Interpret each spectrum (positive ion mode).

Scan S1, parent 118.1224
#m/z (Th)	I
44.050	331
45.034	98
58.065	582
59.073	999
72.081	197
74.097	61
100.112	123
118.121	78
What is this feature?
[M+H]+ of C6H15NO, probably N,N-Diethylethanolamine, CCN(CC)CCO. Class: Organonitrogen compounds. Estimated probability 0.80.
Peak assignments: 118.121 = C6H16NO+ precursor; 100.112 = C6H14N+; 74.097 = C4H12N+; 72.081 = C4H10N+; 58.065 = C3H8N+; 45.034 = C2H5O+; 44.050 = C2H6N+
Candidates for C6H15NO [M+H]+, with the chance of each: N,N-Diethylethanolamine, CCN(CC)CCO: 0.80; not listed: 0.20

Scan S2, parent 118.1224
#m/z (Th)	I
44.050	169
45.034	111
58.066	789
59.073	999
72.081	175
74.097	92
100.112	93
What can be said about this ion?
[M+H]+ of C6H15NO, probably N,N-Diethylethanolamine, CCN(CC)CCO. Class: Organonitrogen compounds. Estimated probability 0.80.
Peak assignments: 100.112 = C6H14N+; 74.097 = C4H12N+; 72.081 = C4H10N+; 58.066 = C3H8N+; 45.034 = C2H5O+; 44.050 = C2H6N+
Candidates for C6H15NO [M+H]+, with the chance of each: N,N-Diethylethanolamine, CCN(CC)CCO: 0.80; not listed: 0.20

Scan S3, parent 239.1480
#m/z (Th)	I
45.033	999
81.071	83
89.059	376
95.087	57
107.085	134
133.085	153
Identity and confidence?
Tentatively pentaethylene glycol, OCCOCCOCCOCCOCCO (C10H22O6, [M+H]+). Class: Organooxygen compounds. Estimated probability 0.65.
Peak assignments: 133.085 = C6H13O3+; 107.085 = C8H11+; 89.059 = C4H9O2+; 81.071 = C6H9+; 45.033 = C2H5O+
Candidates for C10H22O6 [M+H]+, with the chance of each: pentaethylene glycol, OCCOCCOCCOCCOCCO: 0.65; not listed: 0.35

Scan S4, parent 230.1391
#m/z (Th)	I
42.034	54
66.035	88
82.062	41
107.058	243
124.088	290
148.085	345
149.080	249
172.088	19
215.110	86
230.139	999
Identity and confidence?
Best ion formula, uncertain: C12H16N5+. This spectrum alone may not be enough to confirm it.

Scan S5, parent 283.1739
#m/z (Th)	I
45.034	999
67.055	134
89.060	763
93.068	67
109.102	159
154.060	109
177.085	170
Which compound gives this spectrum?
Best ion formula, uncertain: C12H27O7+. This spectrum alone may not be enough to confirm it. Estimated probability 0.73.
Peak assignments: 89.060 = C4H9O2+; 45.034 = C2H5O+
Candidates for C12H26O7 [M+H]+, with the chance of each: Hexaethylene glycol, OCCOCCOCCOCCOCCOCCO: 0.46; COCCOCCOCCOCCOCCOCO: 0.08; not listed: 0.46

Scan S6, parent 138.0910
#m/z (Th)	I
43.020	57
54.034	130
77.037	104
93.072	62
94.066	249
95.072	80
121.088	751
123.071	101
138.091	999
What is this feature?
Likely formula C8H11NO ([M+H]+, ion C8H12NO+). Estimated probability 0.71.
Peak assignments: 138.091 = C8H12NO+ precursor; 121.088 = C8H11N+•; 94.066 = C6H8N+; 54.034 = C3H4N+
Candidates, with the chance of each: 2,4,6-Trimethylpyridine 1-oxide, Cc1cc(C)[n+]([O-])c(C)c1 as [M+H]+: 0.25; 1-hydroxy-2,4,5-trimethylpyridin-1-ium, Cc1cc(C)[n+](O)cc1C as [M]+: 0.13; 1-hydroxy-2,3,6-trimethylpyridin-1-ium, Cc1ccc(C)[n+](O)c1C as [M]+: 0.09; 1-hydroxy-2,3,4-trimethylpyridin-1-ium, Cc1cc[n+](O)c(C)c1C as [M]+: 0.07; 2,3,5-trimethyl-1-oxidopyridin-1-ium, Cc1cc(C)c(C)[n+]([O-])c1 as [M+H]+: 0.04; not listed: 0.42

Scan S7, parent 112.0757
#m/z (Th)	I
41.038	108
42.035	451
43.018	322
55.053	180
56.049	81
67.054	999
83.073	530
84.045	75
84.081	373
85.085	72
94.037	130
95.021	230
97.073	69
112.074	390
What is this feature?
Ion formula C6H10NO+; adduct and structure open. Class: Carboxylic acids and derivatives. Estimated probability 0.98.
Peak assignments: 84.081 = C5H10N+; 84.045 = C4H6NO+; 67.054 = C5H7+; 56.049 = C3H6N+; 55.053 = C4H7+; 43.018 = C2H3O+; 41.038 = C3H5+
Candidates for C6H11NO2 [M+H-H2O]+, with the chance of each: cycloleucine, NC1(C(=O)O)CCCC1: 0.30; not listed: 0.70

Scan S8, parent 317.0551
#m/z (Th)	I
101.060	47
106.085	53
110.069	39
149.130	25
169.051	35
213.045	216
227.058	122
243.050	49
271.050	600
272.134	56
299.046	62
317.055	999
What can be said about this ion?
Mass differences fit H2O to 299.046, CH2O2 to 271.050. Fragments with one fitting formula: 101.060 C5H9O2+. Tentative formulas, best first: C10H13N4O6S+ 0.19. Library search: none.

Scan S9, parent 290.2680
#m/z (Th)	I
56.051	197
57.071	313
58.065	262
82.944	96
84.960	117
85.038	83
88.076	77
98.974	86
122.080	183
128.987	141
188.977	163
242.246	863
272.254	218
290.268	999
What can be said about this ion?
Best ion formula, uncertain: C16H36NO3+. This spectrum alone may not be enough to confirm it.

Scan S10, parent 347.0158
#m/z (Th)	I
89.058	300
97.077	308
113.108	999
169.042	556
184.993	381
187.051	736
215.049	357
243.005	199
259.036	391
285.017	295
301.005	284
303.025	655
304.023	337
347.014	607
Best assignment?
Mass differences fit CO2 to 303.025. Fragments with one fitting formula: 113.108 C6H13N2+. No formula scored well. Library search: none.

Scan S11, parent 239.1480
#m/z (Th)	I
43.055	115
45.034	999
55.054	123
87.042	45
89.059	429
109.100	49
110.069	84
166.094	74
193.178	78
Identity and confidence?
[M+H]+ of C10H22O6, probably pentaethylene glycol, OCCOCCOCCOCCOCCO. Class: Organooxygen compounds. Estimated probability 0.79.
Peak assignments: 109.100 = C8H13+; 89.059 = C4H9O2+ (*CCOCCO); 55.054 = C4H7+; 45.034 = C2H5O+; 43.055 = C3H7+
Candidates for C10H22O6 [M+H]+, with the chance of each: pentaethylene glycol, OCCOCCOCCOCCOCCO: 0.79; not listed: 0.21

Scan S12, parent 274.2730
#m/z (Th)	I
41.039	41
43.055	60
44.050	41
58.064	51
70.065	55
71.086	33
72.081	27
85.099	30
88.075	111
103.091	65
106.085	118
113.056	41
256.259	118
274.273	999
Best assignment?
Ion formula C16H36NO2+; adduct and structure open. Estimated probability 1.00.
Peak assignments: 274.273 = C16H36NO2+ precursor; 106.085 = C4H12NO2+; 88.075 = C4H10NO+; 72.081 = C4H10N+; 71.086 = C5H11+; 70.065 = C4H8N+; 44.050 = C2H6N+; 43.055 = C3H7+; 41.039 = C3H5+

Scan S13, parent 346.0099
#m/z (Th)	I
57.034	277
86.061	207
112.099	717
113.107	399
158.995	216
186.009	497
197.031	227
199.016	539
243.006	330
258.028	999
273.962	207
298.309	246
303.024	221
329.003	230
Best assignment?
Fragments with one fitting formula: 113.107 C6H13N2+, 86.061 C4H8NO+, 57.034 C3H5O+. No formula scored well. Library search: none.

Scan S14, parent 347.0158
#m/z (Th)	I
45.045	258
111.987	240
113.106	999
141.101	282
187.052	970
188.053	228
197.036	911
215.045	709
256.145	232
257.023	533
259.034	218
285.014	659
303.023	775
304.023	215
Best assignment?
Fragments with one fitting formula: 113.106 C6H13N2+. No formula scored well. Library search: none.

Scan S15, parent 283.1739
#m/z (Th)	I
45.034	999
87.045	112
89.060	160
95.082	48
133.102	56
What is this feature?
Best ion formula, uncertain: C12H27O7+. This spectrum alone may not be enough to confirm it. Estimated probability 0.68.
Peak assignments: 133.102 = C10H13+; 89.060 = C4H9O2+; 87.045 = C4H7O2+; 45.034 = C2H5O+
Candidates for C12H26O7 [M+H]+, with the chance of each: Hexaethylene glycol, OCCOCCOCCOCCOCCOCCO: 0.55; not listed: 0.45

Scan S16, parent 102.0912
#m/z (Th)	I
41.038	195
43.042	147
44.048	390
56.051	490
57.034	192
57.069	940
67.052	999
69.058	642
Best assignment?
Ion formula C5H12NO+; adduct and structure open. Estimated probability 1.00.
Peak assignments: 57.069 = C4H9+; 57.034 = C3H5O+; 41.038 = C3H5+

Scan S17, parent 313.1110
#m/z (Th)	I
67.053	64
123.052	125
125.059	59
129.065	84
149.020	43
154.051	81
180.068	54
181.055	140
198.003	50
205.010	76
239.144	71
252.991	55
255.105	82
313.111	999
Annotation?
Fragments with one fitting formula: 129.065 C5H9N2O2+. No formula scored well. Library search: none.

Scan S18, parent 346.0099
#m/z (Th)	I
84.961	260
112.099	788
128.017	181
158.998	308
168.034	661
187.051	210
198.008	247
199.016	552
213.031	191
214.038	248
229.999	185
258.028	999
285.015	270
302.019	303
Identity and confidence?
Mass differences fit CO2 to 302.019. No formula scored well. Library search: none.

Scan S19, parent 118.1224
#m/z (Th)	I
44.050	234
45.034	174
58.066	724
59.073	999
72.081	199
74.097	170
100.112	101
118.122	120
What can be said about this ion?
[M+H]+ of C6H15NO, probably N,N-Diethylethanolamine, CCN(CC)CCO. Class: Organonitrogen compounds. Estimated probability 0.80.
Peak assignments: 118.122 = C6H16NO+ precursor; 100.112 = C6H14N+; 74.097 = C4H12N+; 72.081 = C4H10N+; 58.066 = C3H8N+; 45.034 = C2H5O+; 44.050 = C2H6N+
Candidates for C6H15NO [M+H]+, with the chance of each: N,N-Diethylethanolamine, CCN(CC)CCO: 0.80; not listed: 0.20

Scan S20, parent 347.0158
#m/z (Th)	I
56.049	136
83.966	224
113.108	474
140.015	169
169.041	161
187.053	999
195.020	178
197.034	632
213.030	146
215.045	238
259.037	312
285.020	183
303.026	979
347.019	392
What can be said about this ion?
Mass differences fit CO2 to 303.026. Fragments with one fitting formula: 56.049 C3H6N+. No formula scored well. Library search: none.

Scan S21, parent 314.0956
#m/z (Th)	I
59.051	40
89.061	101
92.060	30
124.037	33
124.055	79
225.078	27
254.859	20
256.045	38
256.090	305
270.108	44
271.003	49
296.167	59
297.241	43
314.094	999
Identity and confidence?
Best ion formula, uncertain: C10H17N3NaO7+. This spectrum alone may not be enough to confirm it.

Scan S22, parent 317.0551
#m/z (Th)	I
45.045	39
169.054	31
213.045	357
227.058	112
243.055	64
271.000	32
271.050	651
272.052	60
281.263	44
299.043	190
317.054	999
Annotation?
Mass differences fit CH2O2 to 271.050. Tentative formulas, best first: C10H13N4O6S+ 0.21. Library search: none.

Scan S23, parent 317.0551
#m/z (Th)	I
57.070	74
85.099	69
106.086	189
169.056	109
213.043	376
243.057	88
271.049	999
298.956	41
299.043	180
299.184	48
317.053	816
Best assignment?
Mass differences fit CH2O2 to 271.049. Fragments with one fitting formula: 106.086 C4H12NO2+, 57.070 C4H9+. Tentative formulas, best first: C10H13N4O6S+ 0.30. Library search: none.

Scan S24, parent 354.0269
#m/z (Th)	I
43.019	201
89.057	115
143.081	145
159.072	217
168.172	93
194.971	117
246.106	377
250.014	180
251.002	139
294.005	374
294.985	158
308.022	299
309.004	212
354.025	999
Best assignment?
Mass differences fit CH3NO to 309.004, CH2O2 to 308.022, C2H4O2 to 294.005. Fragments with one fitting formula: 143.081 C6H11N2O2+, 43.019 C2H3O+. No formula scored well. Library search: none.

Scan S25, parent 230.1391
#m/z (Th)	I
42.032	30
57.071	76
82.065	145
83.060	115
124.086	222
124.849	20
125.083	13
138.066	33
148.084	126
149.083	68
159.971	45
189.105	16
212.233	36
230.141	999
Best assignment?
Best ion formula, uncertain: C12H16N5+. This spectrum alone may not be enough to confirm it. Estimated probability 0.83.
Peak assignments: 230.141 = C12H16N5+ precursor; 124.086 = C6H10N3+; 83.060 = C4H7N2+; 82.065 = C5H8N+; 57.071 = C4H9+

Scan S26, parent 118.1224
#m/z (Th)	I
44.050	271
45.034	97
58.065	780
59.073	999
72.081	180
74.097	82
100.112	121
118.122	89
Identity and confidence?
[M+H]+ of C6H15NO, probably N,N-Diethylethanolamine, CCN(CC)CCO. Class: Organonitrogen compounds. Estimated probability 0.80.
Peak assignments: 118.122 = C6H16NO+ precursor; 100.112 = C6H14N+; 74.097 = C4H12N+; 72.081 = C4H10N+; 58.065 = C3H8N+; 45.034 = C2H5O+; 44.050 = C2H6N+
Candidates for C6H15NO [M+H]+, with the chance of each: N,N-Diethylethanolamine, CCN(CC)CCO: 0.80; not listed: 0.20

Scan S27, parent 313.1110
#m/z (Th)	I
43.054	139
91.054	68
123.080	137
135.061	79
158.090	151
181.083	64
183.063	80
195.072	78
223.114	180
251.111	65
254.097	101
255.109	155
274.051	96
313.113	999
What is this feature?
Fragments with one fitting formula: 91.054 C7H7+, 43.054 C3H7+. No formula scored well. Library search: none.

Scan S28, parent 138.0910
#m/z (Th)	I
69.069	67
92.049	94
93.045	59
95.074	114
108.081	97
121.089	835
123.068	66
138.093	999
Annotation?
Mass differences fit CH2O to 108.081, C2H6O to 92.049. Tentative formulas, best first: C8H12NO+ 0.87. The first would be C8H11NO as [M+H]+. Under C8H12NO+: peaks explained: 108.081 C7H10N+, 92.049 C6H6N+, 69.069 C5H9+. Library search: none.

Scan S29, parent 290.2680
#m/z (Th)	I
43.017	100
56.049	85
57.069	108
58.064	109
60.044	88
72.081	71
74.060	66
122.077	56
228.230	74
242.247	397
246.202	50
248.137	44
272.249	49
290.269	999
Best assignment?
[M+H]+ of C16H35NO3; a weak lead is N,N-bis(2-hydroxyethyl)dodecan-1-amine oxide, CCCCCCCCCCCC[N+]([O-])(CCO)CCO or something close to it. Class: Organonitrogen compounds. Estimated probability 0.63.
Peak assignments: 290.269 = C16H36NO3+ precursor; 242.247 = C15H32NO+; 74.060 = C3H8NO+; 72.081 = C4H10N+; 60.044 = C2H6NO+; 58.064 = C3H8N+; 57.069 = C4H9+; 56.049 = C3H6N+; 43.017 = C2H3O+
Candidates for C16H35NO3 [M+H]+, with the chance of each: N,N-bis(2-hydroxyethyl)dodecan-1-amine oxide, CCCCCCCCCCCC[N+]([O-])(CCO)CCO: 0.63; not listed: 0.37

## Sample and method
Sample origin: Homo sapiens
Instrument: 6545 Q-TOF LC/MS
Data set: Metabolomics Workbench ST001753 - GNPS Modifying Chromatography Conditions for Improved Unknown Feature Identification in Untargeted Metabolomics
